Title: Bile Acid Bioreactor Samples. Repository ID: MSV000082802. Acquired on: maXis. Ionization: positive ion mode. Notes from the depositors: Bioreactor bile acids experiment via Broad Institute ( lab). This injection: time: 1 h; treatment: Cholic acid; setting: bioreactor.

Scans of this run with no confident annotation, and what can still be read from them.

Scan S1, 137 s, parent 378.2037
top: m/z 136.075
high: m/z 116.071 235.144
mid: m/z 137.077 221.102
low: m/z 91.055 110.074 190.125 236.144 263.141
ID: Likely Tyr-Val-Pro, CC(C)C(NC(=O)C(N)Cc1ccc(O)cc1)C(=O)N1CCCC1C(=O)O or a close isomer (C19H27N3O5, [M+H]+). Class: Carboxylic acids and derivatives. Estimated probability 0.78.
Possible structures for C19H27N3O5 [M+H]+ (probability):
- Tyr-Val-Pro, CC(C)C(NC(=O)C(N)Cc1ccc(O)cc1)C(=O)N1CCCC1C(=O)O (78%)
- none of these (22%)
Peaks:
- m/z 91.055 C7H7+
- m/z 116.071 C5H10NO2+
- m/z 136.075 C8H10NO+
- m/z 235.144 C13H19N2O2+
- m/z 236.144 C17H18N+

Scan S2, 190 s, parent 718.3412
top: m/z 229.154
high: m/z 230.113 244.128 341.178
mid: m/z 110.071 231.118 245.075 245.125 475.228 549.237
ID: Unknown.

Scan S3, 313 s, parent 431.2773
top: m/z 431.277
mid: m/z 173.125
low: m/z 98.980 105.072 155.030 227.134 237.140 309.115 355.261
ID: Composition C24H40NaO5+; not identified further. Another ion of the same compound would help confirm this.
